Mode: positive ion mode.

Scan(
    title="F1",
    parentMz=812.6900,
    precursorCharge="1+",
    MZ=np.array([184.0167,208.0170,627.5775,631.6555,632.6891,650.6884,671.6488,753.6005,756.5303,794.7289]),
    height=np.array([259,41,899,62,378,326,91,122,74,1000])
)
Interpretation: The ion is C48H94NO8+. This scan alone may not settle the call. RT = 58.2 min

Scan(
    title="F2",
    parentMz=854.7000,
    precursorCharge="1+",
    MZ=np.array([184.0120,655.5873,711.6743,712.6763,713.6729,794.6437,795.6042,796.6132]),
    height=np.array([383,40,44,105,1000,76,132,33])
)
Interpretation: Ion formula probably C47H98N3NaO6P+. Another ion of the same compound would help confirm this. RT = 58.7 min.
Peak assignments: m/z 711.6743 C45H92O3P+; m/z 794.6437 C44H90N3NaO5P+ (loss of C3H8O)

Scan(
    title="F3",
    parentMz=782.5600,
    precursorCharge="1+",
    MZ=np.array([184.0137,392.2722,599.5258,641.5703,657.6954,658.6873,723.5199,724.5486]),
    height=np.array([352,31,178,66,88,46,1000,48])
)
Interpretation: Ion formula probably C42H82NNaO8P+. This scan alone may not settle the call. RT = 59.3 min

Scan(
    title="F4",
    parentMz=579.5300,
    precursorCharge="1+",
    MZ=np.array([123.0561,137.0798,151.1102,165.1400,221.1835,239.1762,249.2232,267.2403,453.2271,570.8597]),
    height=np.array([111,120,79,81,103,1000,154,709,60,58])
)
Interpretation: The ion is C37H71O4+. This scan alone may not settle the call. RT = 57.2 min

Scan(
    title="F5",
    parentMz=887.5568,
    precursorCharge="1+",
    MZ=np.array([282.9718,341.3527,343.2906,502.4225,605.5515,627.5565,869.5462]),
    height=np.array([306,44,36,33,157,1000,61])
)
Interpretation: C47H84O13P+; most likely C47H83O13P as [M+H]+. No structure assigned. This scan alone may not settle the call. RT = 59.1 min.
Peak assignments: m/z 869.5462 C47H82O12P+ (loss of H2O)

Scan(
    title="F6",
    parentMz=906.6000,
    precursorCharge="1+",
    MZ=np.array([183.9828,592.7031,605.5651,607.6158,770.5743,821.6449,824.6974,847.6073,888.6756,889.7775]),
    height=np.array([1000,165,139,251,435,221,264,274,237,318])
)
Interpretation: Ion formula probably C47H89NO13P+. RT = 59.1 min.
Peak assignments: m/z 607.6158 C44H79+; m/z 770.5743 C43H80NO10+

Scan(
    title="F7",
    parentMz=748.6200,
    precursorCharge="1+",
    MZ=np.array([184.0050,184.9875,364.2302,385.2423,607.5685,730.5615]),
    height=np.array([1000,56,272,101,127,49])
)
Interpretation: Ion formula probably C42H87NO7P+. This scan alone may not settle the call. Much of the strong signal is not assigned to this ion. RT = 57.1 min

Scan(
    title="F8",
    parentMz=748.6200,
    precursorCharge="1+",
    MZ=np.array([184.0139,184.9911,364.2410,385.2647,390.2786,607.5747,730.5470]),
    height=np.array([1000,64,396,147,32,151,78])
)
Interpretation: Ion formula probably C42H87NO7P+. Likely class: Glycerophospholipids. This scan alone may not settle the call. RT = 58.1 min.
Peak assignments: m/z 184.0139 C7H7NO3P+

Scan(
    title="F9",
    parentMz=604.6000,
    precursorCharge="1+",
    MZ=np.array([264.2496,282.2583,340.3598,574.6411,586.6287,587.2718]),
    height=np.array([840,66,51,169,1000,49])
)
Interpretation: Ion formula probably C40H78NO2+. This scan alone may not settle the call. Much of the strong signal is not assigned to this ion. RT = 58.1 min

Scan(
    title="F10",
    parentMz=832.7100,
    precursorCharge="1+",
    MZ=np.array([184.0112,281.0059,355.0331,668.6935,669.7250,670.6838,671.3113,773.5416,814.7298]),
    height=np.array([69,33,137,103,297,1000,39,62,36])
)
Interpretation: A weak lead: HexCer 42:0;O3, C48H95NO9, [M+H]+. What was isolated is the M+2 isotope of that ion. RT = 58.4 min

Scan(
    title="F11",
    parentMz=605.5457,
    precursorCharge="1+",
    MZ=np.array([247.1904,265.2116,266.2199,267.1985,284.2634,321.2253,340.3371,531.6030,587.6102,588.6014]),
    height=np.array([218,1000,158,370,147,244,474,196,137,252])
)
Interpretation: Ion formula probably C39H73O4+. RT = 59.2 min

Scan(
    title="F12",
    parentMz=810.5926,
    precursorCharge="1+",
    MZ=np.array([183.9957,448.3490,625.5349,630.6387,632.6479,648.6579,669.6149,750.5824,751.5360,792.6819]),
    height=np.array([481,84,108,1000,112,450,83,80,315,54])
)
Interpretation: Ion formula probably C46H85NO8P+. This scan alone may not settle the call. Much of the strong signal is not assigned to this ion. RT = 58.9 min

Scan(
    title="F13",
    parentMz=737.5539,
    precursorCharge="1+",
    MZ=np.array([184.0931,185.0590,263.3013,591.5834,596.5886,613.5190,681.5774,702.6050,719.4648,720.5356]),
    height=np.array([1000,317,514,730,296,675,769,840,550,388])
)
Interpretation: Ion formula probably C42H78N2O6P+. This scan alone may not settle the call. RT = 58.5 min

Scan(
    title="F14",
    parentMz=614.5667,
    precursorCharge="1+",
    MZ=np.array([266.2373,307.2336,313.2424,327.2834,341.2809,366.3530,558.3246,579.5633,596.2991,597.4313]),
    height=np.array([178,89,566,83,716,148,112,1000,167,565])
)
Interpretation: Ion formula probably C37H76NO5+. This scan alone may not settle the call. RT = 57.2 min

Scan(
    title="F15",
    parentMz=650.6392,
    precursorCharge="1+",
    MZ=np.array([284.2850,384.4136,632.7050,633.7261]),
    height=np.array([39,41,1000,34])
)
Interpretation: Ion formula probably C42H84NO3+. Much of the strong signal is not assigned to this ion. RT = 58.4 min

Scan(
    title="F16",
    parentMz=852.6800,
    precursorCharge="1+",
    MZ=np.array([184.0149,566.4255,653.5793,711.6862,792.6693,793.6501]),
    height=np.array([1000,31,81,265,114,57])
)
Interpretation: Ion formula probably C50H95NO7P+. This scan alone may not settle the call. RT = 57.9 min.
Peak assignments: m/z 184.0149 C7H7NO3P+; m/z 653.5793 C44H77O3+

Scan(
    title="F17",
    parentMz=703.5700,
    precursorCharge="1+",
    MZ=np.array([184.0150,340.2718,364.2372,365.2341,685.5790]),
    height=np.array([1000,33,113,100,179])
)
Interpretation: Formula candidates: C39H80N2O6P+ 0.27. RT = 59.5 min

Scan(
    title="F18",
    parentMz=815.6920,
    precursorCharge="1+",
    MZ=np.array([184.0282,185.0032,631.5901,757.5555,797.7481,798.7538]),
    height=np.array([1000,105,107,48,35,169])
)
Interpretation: Ion formula probably C47H96N2O6P+. This scan alone may not settle the call. RT = 57.6 min

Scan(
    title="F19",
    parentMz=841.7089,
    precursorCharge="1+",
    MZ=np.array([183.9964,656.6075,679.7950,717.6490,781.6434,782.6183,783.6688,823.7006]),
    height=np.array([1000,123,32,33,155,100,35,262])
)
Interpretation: Ion formula probably C49H98N2O6P+. This scan alone may not settle the call. RT = 58.2 min

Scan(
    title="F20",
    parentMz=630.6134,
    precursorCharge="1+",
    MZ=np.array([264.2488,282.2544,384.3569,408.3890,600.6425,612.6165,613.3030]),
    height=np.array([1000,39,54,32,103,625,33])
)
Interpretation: Ion formula probably C42H80NO2+. This scan alone may not settle the call. Much of the strong signal is not assigned to this ion. RT = 57.3 min

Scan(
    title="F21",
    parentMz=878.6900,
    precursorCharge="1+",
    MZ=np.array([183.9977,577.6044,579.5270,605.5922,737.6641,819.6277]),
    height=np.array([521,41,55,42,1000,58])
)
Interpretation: Ion formula probably C52H97NO7P+. RT = 58.9 min

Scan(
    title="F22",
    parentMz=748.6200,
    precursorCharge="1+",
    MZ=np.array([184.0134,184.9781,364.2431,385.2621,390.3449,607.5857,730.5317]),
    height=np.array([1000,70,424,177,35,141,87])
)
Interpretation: Ion formula probably C42H87NO7P+. This scan alone may not settle the call. RT = 59.3 min

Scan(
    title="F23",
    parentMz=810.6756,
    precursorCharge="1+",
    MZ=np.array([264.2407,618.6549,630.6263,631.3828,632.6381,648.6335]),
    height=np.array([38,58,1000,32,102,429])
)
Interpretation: The ion is C48H92NO8+. Likely class: Sphingolipids. This scan alone may not settle the call. RT = 57.2 min

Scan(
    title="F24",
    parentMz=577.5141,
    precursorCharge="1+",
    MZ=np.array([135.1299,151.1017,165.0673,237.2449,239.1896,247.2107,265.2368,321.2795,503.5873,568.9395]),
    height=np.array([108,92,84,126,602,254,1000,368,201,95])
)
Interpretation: The ion is C37H69O4+. This scan alone may not settle the call. RT = 57.9 min

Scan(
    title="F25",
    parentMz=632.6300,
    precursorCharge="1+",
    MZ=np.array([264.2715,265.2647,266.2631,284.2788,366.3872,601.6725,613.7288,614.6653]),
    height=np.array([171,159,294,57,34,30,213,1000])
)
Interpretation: Ion formula probably C42H82NO2+. Much of the strong signal is not assigned to this ion. RT = 57.4 min

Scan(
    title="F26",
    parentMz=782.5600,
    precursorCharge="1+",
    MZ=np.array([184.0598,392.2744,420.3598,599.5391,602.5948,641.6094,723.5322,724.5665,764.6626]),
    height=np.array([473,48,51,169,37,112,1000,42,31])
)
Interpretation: The ion is C42H82NNaO8P+. This scan alone may not settle the call. RT = 58.2 min

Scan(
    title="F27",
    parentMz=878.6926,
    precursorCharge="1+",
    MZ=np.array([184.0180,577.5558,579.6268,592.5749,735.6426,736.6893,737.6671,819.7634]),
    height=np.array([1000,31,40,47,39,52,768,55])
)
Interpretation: Ion formula probably C52H97NO7P+. This scan alone may not settle the call. Much of the strong signal is not assigned to this ion. RT = 57.7 min

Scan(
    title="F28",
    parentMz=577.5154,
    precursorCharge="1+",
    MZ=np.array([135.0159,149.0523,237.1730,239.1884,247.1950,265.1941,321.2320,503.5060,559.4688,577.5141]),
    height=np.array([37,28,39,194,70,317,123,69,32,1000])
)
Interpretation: The ion is C37H69O4+. This scan alone may not settle the call. RT = 58.9 min

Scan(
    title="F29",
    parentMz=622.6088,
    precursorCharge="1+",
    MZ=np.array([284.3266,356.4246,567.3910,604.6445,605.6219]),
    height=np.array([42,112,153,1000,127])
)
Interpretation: The ion is C40H80NO3+. This scan alone may not settle the call. RT = 58.3 min

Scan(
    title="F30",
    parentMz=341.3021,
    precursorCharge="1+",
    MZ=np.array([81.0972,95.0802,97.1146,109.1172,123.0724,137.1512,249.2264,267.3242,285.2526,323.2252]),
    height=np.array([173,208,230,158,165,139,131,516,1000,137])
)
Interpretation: The ion is C21H41O3+. This scan alone may not settle the call. Much of the strong signal is not assigned to this ion. RT = 57.5 min

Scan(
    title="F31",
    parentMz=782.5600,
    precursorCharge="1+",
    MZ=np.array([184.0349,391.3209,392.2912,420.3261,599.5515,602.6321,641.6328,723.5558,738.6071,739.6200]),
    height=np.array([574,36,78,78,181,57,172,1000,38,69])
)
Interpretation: Ion formula probably C42H82NNaO8P+. This scan alone may not settle the call. RT = 57.2 min

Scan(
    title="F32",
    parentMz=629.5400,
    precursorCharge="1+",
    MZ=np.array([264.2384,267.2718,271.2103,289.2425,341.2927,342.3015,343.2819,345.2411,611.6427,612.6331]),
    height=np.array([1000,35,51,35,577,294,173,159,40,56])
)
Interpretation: Ion formula probably C41H71O4+. What was isolated is the M+2 isotope of that ion. RT = 59.4 min

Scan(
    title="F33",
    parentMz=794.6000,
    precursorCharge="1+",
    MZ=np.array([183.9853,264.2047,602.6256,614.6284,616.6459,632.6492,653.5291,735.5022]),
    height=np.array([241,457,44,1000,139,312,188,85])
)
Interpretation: The ion is C46H85NO7P+. This scan alone may not settle the call. RT = 57.9 min

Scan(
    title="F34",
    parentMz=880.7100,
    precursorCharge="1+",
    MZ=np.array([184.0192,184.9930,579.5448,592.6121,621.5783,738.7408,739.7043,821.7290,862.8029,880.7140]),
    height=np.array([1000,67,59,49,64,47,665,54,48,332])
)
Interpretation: Ion formula probably C52H99NO7P+. This scan alone may not settle the call. RT = 58.5 min

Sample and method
Source: Homo sapiens
Acquired on: LTQ Orbitrap Velos
Study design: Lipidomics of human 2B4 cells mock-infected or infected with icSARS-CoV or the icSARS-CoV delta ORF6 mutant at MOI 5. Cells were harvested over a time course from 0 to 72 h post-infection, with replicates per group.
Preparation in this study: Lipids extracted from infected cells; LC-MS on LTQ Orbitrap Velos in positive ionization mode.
Material: cells
Strain: 2B4
Method: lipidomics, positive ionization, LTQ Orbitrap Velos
Dose: MOI 5
Time: 12 h post-infection
Treatment: icSARS-CoV delta ORF6 mutant infection
Title: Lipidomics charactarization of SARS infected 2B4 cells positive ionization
